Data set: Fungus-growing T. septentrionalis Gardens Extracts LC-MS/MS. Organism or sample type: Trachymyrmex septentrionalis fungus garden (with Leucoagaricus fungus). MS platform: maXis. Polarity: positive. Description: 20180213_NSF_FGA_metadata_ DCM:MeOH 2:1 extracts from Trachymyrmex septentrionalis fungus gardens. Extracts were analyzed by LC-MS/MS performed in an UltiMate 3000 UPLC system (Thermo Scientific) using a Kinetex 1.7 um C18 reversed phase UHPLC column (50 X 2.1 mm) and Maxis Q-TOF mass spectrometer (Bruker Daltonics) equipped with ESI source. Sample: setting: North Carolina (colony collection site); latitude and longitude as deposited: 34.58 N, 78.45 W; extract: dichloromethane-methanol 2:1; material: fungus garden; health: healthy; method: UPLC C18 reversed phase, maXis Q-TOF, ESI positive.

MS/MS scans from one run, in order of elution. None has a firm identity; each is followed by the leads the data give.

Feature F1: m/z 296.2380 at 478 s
107.0399 [4] 120.0810 [5][C8H10N+] 134.0961 [31][C9H12N+] 135.1045 [3] 148.1141 [21] 162.1291 [13][C11H16N+] 163.1335 [3] 164.0595 [3] 182.0936 [9] 196.1129 [7][C14H14N+] 210.1270 [41][C15H16N+] 211.1327 [14] 239.1657 [3] 296.2383 [100][precursor]
-> Likely formula C21H29N ([M+H]+, ion C21H30N+). Confidence 0.90.

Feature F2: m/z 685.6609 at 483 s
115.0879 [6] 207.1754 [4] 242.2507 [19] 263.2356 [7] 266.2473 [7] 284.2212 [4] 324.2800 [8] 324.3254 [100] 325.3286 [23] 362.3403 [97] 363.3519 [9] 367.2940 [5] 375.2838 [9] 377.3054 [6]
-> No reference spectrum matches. Formula candidates: C45H85N2O2+ 0.62. If C45H85N2O2+: peaks explained: 362.3403 C24H44NO+, 324.3254 C21H42NO+, 266.2473 C17H32NO+, 263.2356 C18H31O+, 207.1754 C14H23O+, 115.0879 C5H11N2O+.

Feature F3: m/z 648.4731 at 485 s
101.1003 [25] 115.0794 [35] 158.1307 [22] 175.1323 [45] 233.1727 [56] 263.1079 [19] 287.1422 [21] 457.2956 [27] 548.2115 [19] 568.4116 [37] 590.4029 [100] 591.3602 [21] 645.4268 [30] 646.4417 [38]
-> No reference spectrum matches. No formula scored well.

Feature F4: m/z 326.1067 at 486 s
165.9801 [36] 166.9875 [26] 167.9790 [3] 168.9823 [4] 199.9663 [100][C7H6NS3+] 200.9693 [9] 201.9607 [12] 242.2475 [24] 243.2530 [7] 256.2626 [5] 324.3245 [3]
-> Ion formula probably C16H24NS3+. Confidence 0.53.

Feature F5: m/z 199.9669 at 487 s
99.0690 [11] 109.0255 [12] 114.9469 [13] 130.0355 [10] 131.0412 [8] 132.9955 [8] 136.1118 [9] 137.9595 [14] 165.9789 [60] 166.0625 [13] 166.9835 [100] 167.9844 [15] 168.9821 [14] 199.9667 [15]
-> Ion formula probably C7H6NS3+. A better scan would help confirm this. Some main peaks are unassigned, so the spectrum may be mixed.

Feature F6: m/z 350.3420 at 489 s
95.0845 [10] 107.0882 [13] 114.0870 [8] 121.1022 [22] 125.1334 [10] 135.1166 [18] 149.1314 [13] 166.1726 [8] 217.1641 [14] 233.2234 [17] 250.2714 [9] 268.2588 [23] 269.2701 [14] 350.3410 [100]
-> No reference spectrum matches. No formula scored well. Fragments with one fitting formula: 135.1166 C10H15+, 125.1334 C9H17+, 121.1022 C9H13+.

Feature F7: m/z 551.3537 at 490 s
139.0770 [15] 167.0719 [51] 185.0816 [62][C9H13O4+] 186.0825 [8] 201.0727 [8][C7H14NaO5+] 379.2112 [19][C19H32NaO6+] 380.2172 [8] 437.2132 [10][C21H34NaO8+] 439.2304 [23][C21H36NaO8+] 440.2318 [9] 491.3347 [37][C27H48NaO6+] 492.3297 [13] 549.3414 [17] 551.3533 [100][precursor]
-> Likely formula C29H52O8 ([M+Na]+, ion C29H52NaO8+). Confidence 0.81.

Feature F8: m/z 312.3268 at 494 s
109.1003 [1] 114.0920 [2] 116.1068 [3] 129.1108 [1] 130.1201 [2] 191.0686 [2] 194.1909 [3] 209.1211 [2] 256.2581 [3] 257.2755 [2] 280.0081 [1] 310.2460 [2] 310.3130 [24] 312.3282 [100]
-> Ion formula probably C20H42NO+.

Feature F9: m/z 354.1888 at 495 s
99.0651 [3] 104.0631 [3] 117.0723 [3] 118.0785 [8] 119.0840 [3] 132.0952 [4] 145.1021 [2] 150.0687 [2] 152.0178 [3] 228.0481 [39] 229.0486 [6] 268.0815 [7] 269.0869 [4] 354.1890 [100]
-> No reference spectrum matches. Formula candidates: C22H28NOS+ 0.46. Fragments with one fitting formula: 145.1021 C11H13+.

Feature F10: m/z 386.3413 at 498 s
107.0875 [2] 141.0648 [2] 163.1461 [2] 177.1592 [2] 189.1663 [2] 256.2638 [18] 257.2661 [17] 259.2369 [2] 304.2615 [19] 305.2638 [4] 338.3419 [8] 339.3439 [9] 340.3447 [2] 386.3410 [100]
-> Ion formula probably C26H44NO+.

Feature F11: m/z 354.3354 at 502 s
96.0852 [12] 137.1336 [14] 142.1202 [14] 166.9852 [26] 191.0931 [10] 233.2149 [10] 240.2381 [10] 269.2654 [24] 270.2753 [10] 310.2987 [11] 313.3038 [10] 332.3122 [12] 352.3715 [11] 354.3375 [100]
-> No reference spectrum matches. No formula scored well. Fragments with one fitting formula: 137.1336 C10H17+.

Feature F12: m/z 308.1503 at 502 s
124.0310 [4] 152.8702 [3] 160.1141 [3] 167.9948 [100][C7H6NS2+] 168.9770 [3] 168.9996 [11] 169.9889 [6] 194.1134 [5] 196.8632 [4] 210.9043 [4] 228.2275 [5] 251.2343 [5] 265.1191 [3] 308.1516 [7][precursor]
-> Ion formula probably C17H26NS2+. Likely class: Benzothiazoles. A better scan would help confirm this. Confidence 0.71.
Structure candidates for C17H25NS2 [M+H]+, most likely first: 2-decylsulfanyl-1,3-benzothiazole, CCCCCCCCCCSc1nc2ccccc2s1 32% | none of these 68%

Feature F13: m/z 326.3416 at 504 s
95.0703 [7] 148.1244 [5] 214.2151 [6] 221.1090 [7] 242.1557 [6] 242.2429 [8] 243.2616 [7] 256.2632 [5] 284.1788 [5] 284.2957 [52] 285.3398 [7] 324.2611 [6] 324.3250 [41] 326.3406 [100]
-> Ion formula probably C21H44NO+.

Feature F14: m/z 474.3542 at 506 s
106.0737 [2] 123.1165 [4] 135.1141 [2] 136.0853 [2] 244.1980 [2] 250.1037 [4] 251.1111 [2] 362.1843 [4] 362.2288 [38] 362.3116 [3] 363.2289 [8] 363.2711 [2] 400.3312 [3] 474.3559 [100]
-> Ion formula probably C29H48NO4+. A better scan would help confirm this.

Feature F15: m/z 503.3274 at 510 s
121.1051 [3] 128.0164 [3] 159.1179 [3] 167.9996 [3] 173.1286 [2] 191.1401 [2] 237.1905 [2] 251.0474 [100] 252.0540 [15][C12H13O4P+•] 333.2132 [2] 377.1858 [17][C21H30O4P+] 378.1974 [6] 501.3418 [2] 503.3304 [6][precursor]
-> Likely formula C30H47O4P ([M+H]+, ion C30H48O4P+). Likely class: Organic phosphoric acids and derivatives. Confidence 0.72.
Structure candidates for C30H47O4P [M+H]+, most likely first: bis(4-nonylphenyl) hydrogen phosphate, CCCCCCCCCc1ccc(OP(=O)(O)Oc2ccc(CCCCCCCCC)cc2)cc1 11% | none of these 89%

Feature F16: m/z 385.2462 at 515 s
102.0149 [24] 118.9732 [12][C2H3N2S2+] 127.1533 [6] 135.1189 [4] 160.9970 [56] 162.9936 [5] 220.2282 [5] 256.2595 [8] 273.1199 [100][C11H21N4S2+] 274.1215 [11] 275.1147 [6] 276.1279 [6] 383.3179 [4] 385.2428 [62][precursor]
-> Likely formula C19H36N4S2 ([M+H]+, ion C19H37N4S2+). A better scan would help confirm this. Confidence 0.90.
Structure candidates for C19H36N4S2 [M+H]+, most likely first: 4,6-bis(octylsulfanyl)-1,3,5-triazin-2-amine, CCCCCCCCSc1nc(N)nc(SCCCCCCCC)n1 30% | 6-(dioctylamino)-1H-1,3,5-triazine-2,4-dithione, CCCCCCCCN(CCCCCCCC)c1nc(=S)[nH]c(=S)[nH]1 9% | 6-[bis(2-ethylhexyl)amino]-1H-1,3,5-triazine-2,4-dithione, CCCCC(CC)CN(CC(CC)CCCC)c1nc(=S)[nH]c(=S)[nH]1 6% | CCCCC(CC)CSc1nc(N)nc(SCC(CC)CCCC)n1 (in silico) 4% | none of these 51%

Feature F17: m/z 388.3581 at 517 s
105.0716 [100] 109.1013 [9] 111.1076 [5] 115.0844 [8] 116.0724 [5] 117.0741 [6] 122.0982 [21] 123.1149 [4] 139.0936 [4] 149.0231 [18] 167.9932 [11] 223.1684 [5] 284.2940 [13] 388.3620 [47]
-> Ion formula C26H46NO+; adduct and structure open. A better scan would help confirm this. Some main peaks are unassigned, so the spectrum may be mixed.

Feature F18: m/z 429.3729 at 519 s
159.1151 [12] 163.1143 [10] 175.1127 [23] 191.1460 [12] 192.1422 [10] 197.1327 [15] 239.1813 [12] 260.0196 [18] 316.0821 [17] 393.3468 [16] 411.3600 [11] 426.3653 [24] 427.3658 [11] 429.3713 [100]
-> Ion formula probably C29H49O2+.

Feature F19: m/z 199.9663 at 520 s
107.9868 [3] 109.0135 [3] 111.0075 [2] 122.0105 [3] 123.0111 [3] 139.9762 [4] 160.0885 [3] 161.1142 [2] 165.9781 [37][C7H4NS2+] 166.0328 [3] 166.9868 [100][C7H5NS2+•] 167.9827 [10] 168.9801 [8] 185.1112 [2]
-> Ion formula probably C7H6NS3+. A better scan would help confirm this. Confidence 0.72.

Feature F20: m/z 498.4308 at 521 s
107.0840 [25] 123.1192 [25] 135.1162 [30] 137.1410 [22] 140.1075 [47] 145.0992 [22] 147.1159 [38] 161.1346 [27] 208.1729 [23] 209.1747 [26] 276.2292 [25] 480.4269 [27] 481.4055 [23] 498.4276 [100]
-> Ion formula probably C33H56NO2+. Some main peaks are unassigned, so the spectrum may be mixed.

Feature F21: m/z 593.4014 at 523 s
185.0834 [4] 195.0667 [12][C10H11O4+] 211.0595 [5] 213.0764 [28][C10H13O5+] 214.0811 [5] 294.1328 [6] 421.2526 [8] 479.2625 [10][C24H40NaO8+] 481.2773 [15][C24H42NaO8+] 482.2778 [5] 533.3842 [25] 590.4465 [9] 591.3919 [15] 593.4031 [100][precursor]
-> Tentatively tris(2-ethylhexyl) 2-acetyloxypropane-1,2,3-tricarboxylate, CCCCC(CC)COC(=O)CC(CC(=O)OCC(CC)CCCC)(OC(C)=O)C(=O)OCC(CC)CCCC (C32H58O8, [M+Na]+). Likely class: Carboxylic acids and derivatives. Confidence 0.54.
Structure candidates for C32H58O8 [M+Na]+, most likely first: tris(2-ethylhexyl) 2-acetyloxypropane-1,2,3-tricarboxylate, CCCCC(CC)COC(=O)CC(CC(=O)OCC(CC)CCCC)(OC(C)=O)C(=O)OCC(CC)CCCC 54% | CC(=O)OC(CC(=O)OCCCCCC(C)C)(CC(=O)OCCCCCC(C)C)C(=O)OCCCCCC(C)C 6% | none of these 40%

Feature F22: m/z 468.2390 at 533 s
161.0918 [3] 175.1127 [8][C12H15O+] 189.1282 [100][C13H17O+] 190.1304 [14] 300.0474 [4] 301.1510 [3] 301.2532 [3] 356.1070 [4] 394.2328 [5] 412.1786 [32][C23H26NO6+] 413.1825 [13] 414.1787 [9] 466.4370 [3] 468.2396 [10][precursor]
-> Ion formula probably C27H34NO6+. A better scan would help confirm this. Confidence 0.52.

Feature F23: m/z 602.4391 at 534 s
173.1344 [2] 231.1722 [3][C14H24NaO+] 255.2100 [3] 306.1392 [2] 326.2438 [2][C20H33NNaO+] 378.1960 [6] 379.1853 [2] 434.2466 [3] 437.1923 [2] 490.3159 [21][C26H45NNaO6+] 491.3188 [7] 581.4801 [2] 600.4224 [5] 602.4403 [100][precursor]
-> Ion formula probably C34H61NNaO6+. Confidence 0.63.

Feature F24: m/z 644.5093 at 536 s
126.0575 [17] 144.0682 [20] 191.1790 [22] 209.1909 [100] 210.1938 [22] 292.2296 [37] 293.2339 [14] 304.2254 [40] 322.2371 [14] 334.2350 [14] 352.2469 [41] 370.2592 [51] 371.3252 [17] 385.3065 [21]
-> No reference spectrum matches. No formula scored well.

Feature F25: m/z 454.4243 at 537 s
97.1001 [3] 98.9779 [3] 117.0694 [2] 118.0854 [4][C5H12NO2+] 170.1917 [100][C11H24N+] 171.1972 [12] 180.9996 [2] 189.1292 [3] 198.2273 [9] 216.1979 [12] 219.0570 [2] 239.2360 [4] 244.2246 [4] 367.3677 [4]
-> Ion formula probably C28H56NO3+. Confidence 0.60.

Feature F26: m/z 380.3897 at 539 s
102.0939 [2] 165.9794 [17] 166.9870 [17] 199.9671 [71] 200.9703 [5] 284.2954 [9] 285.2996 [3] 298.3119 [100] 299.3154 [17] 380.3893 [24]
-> Likely formula C25H49NO ([M+H]+, ion C25H50NO+).

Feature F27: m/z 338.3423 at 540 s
97.1063 [5] 100.0607 [3] 109.0691 [5] 136.0097 [3] 149.1400 [3] 158.1563 [4] 167.1460 [4] 167.9939 [13] 168.9971 [5] 256.2252 [6] 256.2651 [100][C16H34NO+] 257.2695 [18] 284.3037 [3] 338.3438 [17][precursor]
-> Likely formula C22H43NO ([M+H]+, ion C22H44NO+). Likely class: Fatty Acyls. Confidence 0.83.

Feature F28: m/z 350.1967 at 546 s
117.0709 [3] 135.0159 [3] 152.0207 [2] 167.9951 [100][C7H6NS2+] 168.0673 [3] 168.9992 [12] 169.9918 [7] 248.2396 [2] 348.1809 [3] 350.1978 [15][precursor]
-> Likely formula C20H31NS2 ([M+H]+, ion C20H32NS2+). Confidence 0.73.

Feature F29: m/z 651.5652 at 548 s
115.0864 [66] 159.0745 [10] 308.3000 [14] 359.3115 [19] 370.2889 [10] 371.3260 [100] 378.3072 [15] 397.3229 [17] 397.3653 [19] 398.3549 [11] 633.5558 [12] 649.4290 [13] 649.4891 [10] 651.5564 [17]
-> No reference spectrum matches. No formula scored well. Losses from the precursor: H2O to 633.5558. Fragments with one fitting formula: 115.0864 C5H11N2O+.
